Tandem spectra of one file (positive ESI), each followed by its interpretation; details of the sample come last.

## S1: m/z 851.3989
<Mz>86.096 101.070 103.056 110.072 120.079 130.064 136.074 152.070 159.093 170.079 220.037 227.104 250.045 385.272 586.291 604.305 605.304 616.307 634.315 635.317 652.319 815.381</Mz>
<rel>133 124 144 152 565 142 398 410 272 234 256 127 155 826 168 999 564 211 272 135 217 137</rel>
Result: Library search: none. No formula scored well. By mass alone: 130.064 C9H8N+, 101.070 C4H9N2O+, 86.096 C5H12N+. RT 364 s.

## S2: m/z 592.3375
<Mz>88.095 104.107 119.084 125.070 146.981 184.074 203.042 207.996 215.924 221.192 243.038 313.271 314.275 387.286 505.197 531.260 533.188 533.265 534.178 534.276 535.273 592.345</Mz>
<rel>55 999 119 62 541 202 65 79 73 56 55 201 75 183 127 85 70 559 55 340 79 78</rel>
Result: Likely the lipid LPC 22:5 or its isomer PC O-22:5 (C30H52NO7P, [M+Na]+). This ion alone may not settle the call. RT 397 s.
Fragment ions: 104.107 = C5H14NO+ | 146.981 = C2H5NaO4P+ | 243.038 = C8H13NaO5P+ | 387.286 = C23H40NaO3+ | 533.265 = C27H43NaO7P+ loss of C3H9N

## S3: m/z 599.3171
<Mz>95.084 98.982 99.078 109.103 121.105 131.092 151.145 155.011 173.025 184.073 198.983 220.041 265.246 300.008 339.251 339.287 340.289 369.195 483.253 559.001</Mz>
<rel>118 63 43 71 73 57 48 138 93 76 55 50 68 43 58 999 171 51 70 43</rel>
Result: A weak lead: LPI 18:1, C27H51O12P, [M+H]+. A better scan would help confirm this. RT 399 s.
Fragment ions: 339.251 = C20H35O4+ | 339.287 = C21H39O3+

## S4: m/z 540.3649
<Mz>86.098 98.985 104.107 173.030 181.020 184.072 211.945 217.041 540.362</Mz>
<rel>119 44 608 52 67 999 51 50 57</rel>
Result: A weak lead: LPC 18:0;O, C26H54NO8P, [M+H]+. RT 407 s.
Fragment ions: 98.985 = H4O4P+ | 104.107 = C5H14NO+ | 540.362 = precursor

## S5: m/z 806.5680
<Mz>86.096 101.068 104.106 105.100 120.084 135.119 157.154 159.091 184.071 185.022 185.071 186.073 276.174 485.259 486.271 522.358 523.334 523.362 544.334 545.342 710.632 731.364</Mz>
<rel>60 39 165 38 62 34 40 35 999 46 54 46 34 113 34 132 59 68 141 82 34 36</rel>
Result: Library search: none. No formula scored well. By mass alone: 104.106 C5H14NO+, 86.096 C5H12N+. Often a marker: 104.106 (choline); isomers are possible. RT 409 s.

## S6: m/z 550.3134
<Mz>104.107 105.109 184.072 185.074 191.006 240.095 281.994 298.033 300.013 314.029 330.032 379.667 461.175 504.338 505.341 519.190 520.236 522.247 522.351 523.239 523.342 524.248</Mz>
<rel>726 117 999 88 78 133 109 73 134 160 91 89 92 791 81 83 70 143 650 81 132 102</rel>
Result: Ion formula C26H49NO9P+; adduct and structure open. RT 411 s.

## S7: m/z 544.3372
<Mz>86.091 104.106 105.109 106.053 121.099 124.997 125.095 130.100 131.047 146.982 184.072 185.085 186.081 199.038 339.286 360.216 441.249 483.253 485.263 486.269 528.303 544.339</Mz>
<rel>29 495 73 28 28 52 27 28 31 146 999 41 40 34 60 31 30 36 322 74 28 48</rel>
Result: Ion formula probably C26H52NNaO7P+. Class: Glycerophospholipids. RT 414 s.
Fragment ions: 146.982 = C2H5NaO4P+ | 339.286 = C19H40NaO3+ | 485.263 = C23H43NaO7P+ loss of C3H9N | 544.339 = precursor

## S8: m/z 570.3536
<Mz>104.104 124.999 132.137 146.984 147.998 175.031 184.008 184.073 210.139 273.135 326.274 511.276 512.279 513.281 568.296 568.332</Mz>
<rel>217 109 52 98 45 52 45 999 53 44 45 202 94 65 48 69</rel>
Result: Ion C30H53NO7P+, likely [M+H]+ of C30H52NO7P; structure open. Class: Glycerophospholipids. A better scan would help confirm this. RT 422 s.
Fragment ions: 124.999 = C2H6O4P+ | 132.137 = C7H18NO+ | 146.984 = C4H4O4P+

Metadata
Source: Mus musculus
Mass spectrometer: maXis
Material: liver
Treatment: antibiotics and bile acid gavage
Project: Antibiotic Mice Liver data
